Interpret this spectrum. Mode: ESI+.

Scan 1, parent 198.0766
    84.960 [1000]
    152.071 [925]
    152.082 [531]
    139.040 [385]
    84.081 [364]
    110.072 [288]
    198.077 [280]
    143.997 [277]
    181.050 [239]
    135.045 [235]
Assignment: C9H12NO4+; most likely C9H11NO4 as [M+H]+. No structure assigned. Elutes at 0.3 min.

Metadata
Sample origin: Mus musculus
Mass spectrometer: Q-Exactive
Preparation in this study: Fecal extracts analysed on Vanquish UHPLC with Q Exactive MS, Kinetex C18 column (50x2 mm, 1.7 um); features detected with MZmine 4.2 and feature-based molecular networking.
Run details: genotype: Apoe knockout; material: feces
Title: ApoEKO IHC mousegut
